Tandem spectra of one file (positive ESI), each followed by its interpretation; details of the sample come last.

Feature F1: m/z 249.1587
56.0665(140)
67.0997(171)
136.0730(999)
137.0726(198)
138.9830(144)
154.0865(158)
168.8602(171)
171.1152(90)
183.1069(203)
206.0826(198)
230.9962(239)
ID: The ion is C12H22N2NaO2+. This scan alone may not settle the call. Much of the strong signal is not assigned to this ion. RT = 154 s

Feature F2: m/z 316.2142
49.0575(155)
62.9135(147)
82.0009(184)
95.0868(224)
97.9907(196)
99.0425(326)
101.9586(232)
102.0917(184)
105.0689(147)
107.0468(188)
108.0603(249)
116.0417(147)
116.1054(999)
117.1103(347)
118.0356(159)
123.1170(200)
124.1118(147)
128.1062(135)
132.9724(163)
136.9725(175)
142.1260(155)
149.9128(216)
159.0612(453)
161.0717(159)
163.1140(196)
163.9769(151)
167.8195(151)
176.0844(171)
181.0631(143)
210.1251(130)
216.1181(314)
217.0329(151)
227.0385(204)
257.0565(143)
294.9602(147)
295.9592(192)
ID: Ion formula probably C16H30NO5+. This scan alone may not settle the call. Much of the strong signal is not assigned to this ion. RT = 174 s

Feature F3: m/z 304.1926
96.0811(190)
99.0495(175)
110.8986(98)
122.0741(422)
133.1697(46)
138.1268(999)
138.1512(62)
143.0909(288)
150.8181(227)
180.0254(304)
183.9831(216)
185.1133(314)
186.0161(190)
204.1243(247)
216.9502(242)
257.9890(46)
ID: [M]+ of C18H26NO3; best candidate, uncertain: Methylatropine, C[N+]1(C)C2CCC1CC(OC(=O)C(CO)c1ccccc1)C2. Much of the strong signal is not assigned to this ion. RT = 183 s

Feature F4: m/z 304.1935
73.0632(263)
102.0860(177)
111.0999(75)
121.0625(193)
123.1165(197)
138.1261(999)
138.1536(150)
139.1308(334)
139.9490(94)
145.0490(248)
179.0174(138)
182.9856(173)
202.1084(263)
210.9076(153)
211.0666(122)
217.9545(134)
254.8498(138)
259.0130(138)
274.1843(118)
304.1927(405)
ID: Ion formula probably C18H26NO3+. This scan alone may not settle the call. Much of the strong signal is not assigned to this ion. RT = 186 s

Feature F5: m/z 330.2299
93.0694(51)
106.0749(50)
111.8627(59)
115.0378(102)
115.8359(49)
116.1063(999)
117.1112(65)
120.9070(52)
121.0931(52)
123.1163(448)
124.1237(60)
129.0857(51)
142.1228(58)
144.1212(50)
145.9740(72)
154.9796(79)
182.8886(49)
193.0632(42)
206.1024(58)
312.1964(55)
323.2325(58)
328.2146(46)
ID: Likely formula C17H31NO5 ([M+H]+, ion C17H32NO5+). This scan alone may not settle the call. (p = 0.81). RT = 190 s.
Peak assignments: 206.1024 C8H16NO5+ (C9H16 lost); 142.1228 C8H16NO+ (C9H16O4 lost); 123.1163 C9H15+; 116.1063 C6H14NO+; 115.0378 C5H7O3+; 93.0694 C7H9+

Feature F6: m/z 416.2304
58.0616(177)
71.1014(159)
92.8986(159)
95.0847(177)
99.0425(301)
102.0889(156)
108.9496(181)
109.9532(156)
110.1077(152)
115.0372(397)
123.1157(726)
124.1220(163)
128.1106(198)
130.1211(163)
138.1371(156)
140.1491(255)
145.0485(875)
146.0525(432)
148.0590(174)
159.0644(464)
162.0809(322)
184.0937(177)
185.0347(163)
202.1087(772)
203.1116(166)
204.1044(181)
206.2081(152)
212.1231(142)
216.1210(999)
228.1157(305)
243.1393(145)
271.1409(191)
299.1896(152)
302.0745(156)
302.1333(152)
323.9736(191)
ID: Likely formula C20H33NO8 ([M+H]+, ion C20H34NO8+). This scan alone may not settle the call. (p = 0.89). RT = 191 s.
Peak assignments: 216.1210 C10H18NO4+; 202.1087 C9H16NO4+; 159.0644 C7H11O4+; 148.0590 C5H10NO4+; 145.0485 C6H9O4+; 130.1211 C7H16NO+; 123.1157 C9H15+; 115.0372 C5H7O3+; 99.0425 C5H7O2+; 95.0847 C7H11+
Possible structures for C20H33NO8 [M+H]+ (probability): 14% COC(=O)CCC(=O)OCCN1C(C)(C)CC(OC(=O)CCC(=O)O)CC1(C)C (in silico); 86% none of these

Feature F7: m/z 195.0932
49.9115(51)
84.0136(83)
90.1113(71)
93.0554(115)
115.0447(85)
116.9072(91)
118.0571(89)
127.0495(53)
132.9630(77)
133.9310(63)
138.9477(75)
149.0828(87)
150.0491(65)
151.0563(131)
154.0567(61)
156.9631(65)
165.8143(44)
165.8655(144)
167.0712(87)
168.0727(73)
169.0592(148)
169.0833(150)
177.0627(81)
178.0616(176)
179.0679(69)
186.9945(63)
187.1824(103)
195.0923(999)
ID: Ion formula probably C13H11N2+. This scan alone may not settle the call. RT = 191 s

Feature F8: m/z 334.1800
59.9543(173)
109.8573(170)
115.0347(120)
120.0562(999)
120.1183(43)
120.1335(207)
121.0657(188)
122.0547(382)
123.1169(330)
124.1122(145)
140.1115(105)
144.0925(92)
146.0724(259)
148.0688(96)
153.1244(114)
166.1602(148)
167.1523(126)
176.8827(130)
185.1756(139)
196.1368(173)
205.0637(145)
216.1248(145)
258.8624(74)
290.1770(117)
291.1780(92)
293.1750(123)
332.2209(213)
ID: [M+Na]+ of C20H25NO2; best candidate, uncertain: Adiphenine, CCN(CC)CCOC(=O)C(c1ccccc1)c1ccccc1. Another ion of the same compound would help confirm this. (p = 0.51). RT = 193 s.
Peak assignments: 205.0637 C13H10NaO+ (C7H15NO lost); 166.1602 C11H20N+ (C9H5NaO2 lost); 153.1244 C8H18NaO+ (C12H7NO lost); 124.1122 C8H14N+; 123.1169 C9H15+; 121.0657 C8H9O+

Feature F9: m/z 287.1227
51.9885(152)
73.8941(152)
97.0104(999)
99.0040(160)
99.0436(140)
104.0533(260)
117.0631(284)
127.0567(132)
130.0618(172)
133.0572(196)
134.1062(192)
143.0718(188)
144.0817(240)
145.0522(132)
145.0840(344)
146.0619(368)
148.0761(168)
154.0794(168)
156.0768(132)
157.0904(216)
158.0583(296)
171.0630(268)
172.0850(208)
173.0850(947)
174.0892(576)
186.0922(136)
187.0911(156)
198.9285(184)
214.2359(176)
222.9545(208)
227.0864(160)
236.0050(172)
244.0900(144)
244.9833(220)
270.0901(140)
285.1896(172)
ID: [M+H]+ of C16H18N2OS, probably 1-[5-(thiophen-2-ylmethoxy)-1H-indol-3-yl]propan-2-amine, CC(N)Cc1c[nH]c2ccc(OCc3cccs3)cc12. Likely class: Indoles and derivatives. (p = 0.83). RT = 203 s.
Peak assignments: 227.0864 C15H15S+ (CH4N2O lost); 187.0911 C8H15N2OS+ (C8H4 lost); 174.0892 C11H12NO+ (C5H7NS lost); 158.0583 C10H8NO+ (C6H11NS lost); 148.0761 C9H10NO+ (C7H9NS lost); 146.0619 C6H12NOS+ (C10H7N lost); 144.0817 C10H10N+ (C6H9NOS lost); 127.0567 C7H11S+ (C9H8N2O lost); 104.0533 C4H10NS+ (C12H9NO lost); 97.0104 C5H5S+ from *Cc1cccs1
Possible structures for C16H18N2OS [M+H]+ (probability): 83% 1-[5-(thiophen-2-ylmethoxy)-1H-indol-3-yl]propan-2-amine, CC(N)Cc1c[nH]c2ccc(OCc3cccs3)cc12; 17% none of these

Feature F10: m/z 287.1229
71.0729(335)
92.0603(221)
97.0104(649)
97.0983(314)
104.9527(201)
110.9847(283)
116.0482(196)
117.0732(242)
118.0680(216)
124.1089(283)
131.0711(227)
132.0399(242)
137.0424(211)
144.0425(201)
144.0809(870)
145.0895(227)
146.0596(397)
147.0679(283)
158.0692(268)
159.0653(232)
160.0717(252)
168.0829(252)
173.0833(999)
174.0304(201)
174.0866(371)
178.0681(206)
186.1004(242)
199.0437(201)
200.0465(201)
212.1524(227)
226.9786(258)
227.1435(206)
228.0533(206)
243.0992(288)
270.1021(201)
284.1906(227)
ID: [M+H]+ of C16H18N2OS, probably 1-[5-(thiophen-2-ylmethoxy)-1H-indol-3-yl]propan-2-amine, CC(N)Cc1c[nH]c2ccc(OCc3cccs3)cc12. Likely class: Indoles and derivatives. (p = 0.83). RT = 207 s.
Peak assignments: 227.1435 C16H19O+ (N2S lost); 178.0681 C10H12NS+ (C6H7NO lost); 168.0829 C9H14NS+ (C7H5NO lost); 146.0596 C9H8NO+ (C7H11NS lost); 144.0809 C10H10N+ (C6H9NOS lost); 144.0425 C9H6NO+ (C7H13NS lost); 137.0424 C8H9S+ (C8H10N2O lost); 118.0680 C5H12NS+ (C11H7NO lost); 117.0732 C6H13S+ (C10H6N2O lost); 116.0482 C8H6N+ (C8H13NOS lost); 97.0104 C5H5S+ from *Cc1cccs1
Possible structures for C16H18N2OS [M+H]+ (probability): 83% 1-[5-(thiophen-2-ylmethoxy)-1H-indol-3-yl]propan-2-amine, CC(N)Cc1c[nH]c2ccc(OCc3cccs3)cc12; 17% none of these

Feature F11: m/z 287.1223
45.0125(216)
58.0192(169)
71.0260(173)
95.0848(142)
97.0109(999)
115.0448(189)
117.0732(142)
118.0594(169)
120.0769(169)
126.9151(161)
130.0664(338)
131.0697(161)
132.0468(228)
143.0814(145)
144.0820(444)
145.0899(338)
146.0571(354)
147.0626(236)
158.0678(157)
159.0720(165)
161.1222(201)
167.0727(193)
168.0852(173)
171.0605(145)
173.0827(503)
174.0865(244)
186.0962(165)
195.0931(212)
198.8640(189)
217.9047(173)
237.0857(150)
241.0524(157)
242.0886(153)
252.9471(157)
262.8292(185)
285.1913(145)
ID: [M+H]+ of C16H18N2OS, probably 1-[5-(thiophen-2-ylmethoxy)-1H-indol-3-yl]propan-2-amine, CC(N)Cc1c[nH]c2ccc(OCc3cccs3)cc12. RT = 208 s

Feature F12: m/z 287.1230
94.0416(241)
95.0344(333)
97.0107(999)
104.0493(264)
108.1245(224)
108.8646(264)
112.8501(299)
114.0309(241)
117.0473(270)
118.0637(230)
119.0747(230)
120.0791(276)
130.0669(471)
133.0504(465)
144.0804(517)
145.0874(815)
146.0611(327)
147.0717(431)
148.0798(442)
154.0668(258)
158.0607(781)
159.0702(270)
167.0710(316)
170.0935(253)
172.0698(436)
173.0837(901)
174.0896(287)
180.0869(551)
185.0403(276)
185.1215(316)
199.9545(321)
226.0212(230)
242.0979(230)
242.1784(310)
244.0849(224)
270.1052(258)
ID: [M+H]+ of C16H18N2OS, probably 1-[5-(thiophen-2-ylmethoxy)-1H-indol-3-yl]propan-2-amine, CC(N)Cc1c[nH]c2ccc(OCc3cccs3)cc12. Likely class: Indoles and derivatives. (p = 0.83). RT = 219 s.
Peak assignments: 242.0979 C15H16NS+ (CH3NO lost); 185.0403 C12H9S+ (C4H10N2O lost); 158.0607 C10H8NO+ (C6H11NS lost); 154.0668 C8H12NS+ (C8H7NO lost); 148.0798 C6H14NOS+ (C10H5N lost); 144.0804 C10H10N+ (C6H9NOS lost); 130.0669 C6H12NS+ (C10H7NO lost); 120.0791 C8H10N+ (C8H9NOS lost); 118.0637 C8H8N+ (C8H11NOS lost); 117.0473 C4H9N2S+ (C12H10O lost); 104.0493 C7H6N+ (C9H13NOS lost); 97.0107 C5H5S+ from *Cc1cccs1
Possible structures for C16H18N2OS [M+H]+ (probability): 83% 1-[5-(thiophen-2-ylmethoxy)-1H-indol-3-yl]propan-2-amine, CC(N)Cc1c[nH]c2ccc(OCc3cccs3)cc12; 17% none of these

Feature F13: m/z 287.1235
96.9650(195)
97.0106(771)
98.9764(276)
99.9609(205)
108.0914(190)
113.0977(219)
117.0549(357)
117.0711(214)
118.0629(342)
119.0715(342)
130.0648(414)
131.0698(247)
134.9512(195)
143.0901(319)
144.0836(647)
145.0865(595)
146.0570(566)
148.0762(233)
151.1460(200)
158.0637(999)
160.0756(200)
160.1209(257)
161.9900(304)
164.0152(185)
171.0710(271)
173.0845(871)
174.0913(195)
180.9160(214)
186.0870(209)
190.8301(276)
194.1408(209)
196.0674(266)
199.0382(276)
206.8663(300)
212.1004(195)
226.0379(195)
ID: [M+H]+ of C16H18N2OS, probably 1-[5-(thiophen-2-ylmethoxy)-1H-indol-3-yl]propan-2-amine, CC(N)Cc1c[nH]c2ccc(OCc3cccs3)cc12. Likely class: Indoles and derivatives. (p = 0.83). RT = 223 s.
Peak assignments: 174.0913 C11H12NO+ (C5H7NS lost); 164.0152 C8H6NOS+ (C8H13N lost); 160.0756 C10H10NO+ (C6H9NS lost); 158.0637 C7H12NOS+ (C9H7N lost); 148.0762 C9H10NO+ (C7H9NS lost); 144.0836 C7H14NS+ (C9H5NO lost); 143.0901 C8H15S+ (C8H4N2O lost); 130.0648 C9H8N+ indolylmethyl (quinolinium); 118.0629 C8H8N+ (C8H11NOS lost); 97.0106 C5H5S+ from *Cc1cccs1
Possible structures for C16H18N2OS [M+H]+ (probability): 83% 1-[5-(thiophen-2-ylmethoxy)-1H-indol-3-yl]propan-2-amine, CC(N)Cc1c[nH]c2ccc(OCc3cccs3)cc12; 17% none of these

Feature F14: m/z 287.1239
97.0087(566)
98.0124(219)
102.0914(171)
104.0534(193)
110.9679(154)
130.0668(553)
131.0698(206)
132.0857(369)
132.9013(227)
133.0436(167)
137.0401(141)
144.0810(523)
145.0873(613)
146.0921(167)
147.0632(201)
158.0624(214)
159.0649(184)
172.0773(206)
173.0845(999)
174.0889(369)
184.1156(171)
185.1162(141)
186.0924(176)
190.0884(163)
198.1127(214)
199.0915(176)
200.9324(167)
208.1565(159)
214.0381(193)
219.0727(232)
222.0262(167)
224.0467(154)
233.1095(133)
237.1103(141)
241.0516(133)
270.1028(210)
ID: [M+H]+ of C16H18N2OS, probably 1-[5-(thiophen-2-ylmethoxy)-1H-indol-3-yl]propan-2-amine, CC(N)Cc1c[nH]c2ccc(OCc3cccs3)cc12. Likely class: Indoles and derivatives. (p = 0.82). RT = 225 s.
Peak assignments: 233.1095 C13H17N2S+ (C3H2O lost); 199.0915 C9H15N2OS+ (C7H4 lost); 172.0773 C8H14NOS+ (C8H5N lost); 158.0624 C7H12NOS+ (C9H7N lost); 144.0810 C10H10N+ (C6H9NOS lost); 137.0401 C8H9S+ (C8H10N2O lost); 133.0436 C4H9N2OS+ (C12H10 lost); 130.0668 C6H12NS+ (C10H7NO lost); 104.0534 C4H10NS+ (C12H9NO lost); 102.0914 C5H12NO+ (C11H7NS lost); 97.0087 C5H5S+ from *Cc1cccs1
Possible structures for C16H18N2OS [M+H]+ (probability): 82% 1-[5-(thiophen-2-ylmethoxy)-1H-indol-3-yl]propan-2-amine, CC(N)Cc1c[nH]c2ccc(OCc3cccs3)cc12; 18% none of these

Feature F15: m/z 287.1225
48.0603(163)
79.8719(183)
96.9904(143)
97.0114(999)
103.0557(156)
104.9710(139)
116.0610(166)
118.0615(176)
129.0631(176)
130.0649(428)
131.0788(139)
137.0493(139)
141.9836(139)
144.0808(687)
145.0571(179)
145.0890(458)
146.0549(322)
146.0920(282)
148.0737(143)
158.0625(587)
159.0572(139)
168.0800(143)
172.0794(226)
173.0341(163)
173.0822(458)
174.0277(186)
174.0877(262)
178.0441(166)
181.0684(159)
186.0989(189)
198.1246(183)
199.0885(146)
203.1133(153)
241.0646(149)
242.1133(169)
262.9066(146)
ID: [M+H]+ of C16H18N2OS, probably 1-[5-(thiophen-2-ylmethoxy)-1H-indol-3-yl]propan-2-amine, CC(N)Cc1c[nH]c2ccc(OCc3cccs3)cc12. Likely class: Indoles and derivatives. (p = 0.83). RT = 226 s.
Peak assignments: 241.0646 C15H13OS+ (CH6N2 lost); 199.0885 C9H15N2OS+ (C7H4 lost); 181.0684 C10H13OS+ (C6H6N2 lost); 172.0794 C8H14NOS+ (C8H5N lost); 168.0800 C12H10N+ (C4H9NOS lost); 159.0572 C6H11N2OS+ (C10H8 lost); 158.0625 C7H12NOS+ (C9H7N lost); 148.0737 C9H10NO+ (C7H9NS lost); 144.0808 C10H10N+ (C6H9NOS lost); 130.0649 C9H8N+ indolylmethyl (quinolinium); 97.0114 C5H5S+ from *Cc1cccs1
Possible structures for C16H18N2OS [M+H]+ (probability): 83% 1-[5-(thiophen-2-ylmethoxy)-1H-indol-3-yl]propan-2-amine, CC(N)Cc1c[nH]c2ccc(OCc3cccs3)cc12; 17% none of these

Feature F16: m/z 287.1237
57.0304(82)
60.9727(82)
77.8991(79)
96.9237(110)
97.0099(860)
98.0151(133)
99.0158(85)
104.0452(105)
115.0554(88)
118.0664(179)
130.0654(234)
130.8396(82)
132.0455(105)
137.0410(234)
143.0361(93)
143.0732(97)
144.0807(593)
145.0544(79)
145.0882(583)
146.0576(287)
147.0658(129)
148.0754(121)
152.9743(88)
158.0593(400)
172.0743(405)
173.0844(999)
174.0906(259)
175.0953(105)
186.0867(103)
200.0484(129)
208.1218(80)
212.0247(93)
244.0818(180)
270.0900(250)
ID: [M+H]+ of C16H18N2OS; a weak lead is 1-[5-(thiophen-2-ylmethoxy)-1H-indol-3-yl]propan-2-amine, CC(N)Cc1c[nH]c2ccc(OCc3cccs3)cc12 or something close to it. Likely class: Indoles and derivatives. (p = 0.52). RT = 229 s.
Peak assignments: 172.0743 C11H10NO+ (C5H9NS lost); 158.0593 C10H8NO+ (C6H11NS lost); 148.0754 C9H10NO+ (C7H9NS lost); 144.0807 C10H10N+ (C6H9NOS lost); 137.0410 C8H9S+ (C8H10N2O lost); 130.0654 C9H8N+ (C7H11NOS lost); 97.0099 C5H5S+ (C11H14N2O lost); 60.9727 CHOS+
Possible structures for C16H18N2OS [M+H]+ (probability): 33% 1-[5-(thiophen-2-ylmethoxy)-1H-indol-3-yl]propan-2-amine, CC(N)Cc1c[nH]c2ccc(OCc3cccs3)cc12; 8% Cc1[nH]c2ccc(OCc3cccs3)cc2c1CCN; 59% none of these

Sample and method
Instrument: maXis
Dose: 10 µM
Extract: methanol
Run type: standard
Data set: NIH Pharmacologically Active Library
MassIVE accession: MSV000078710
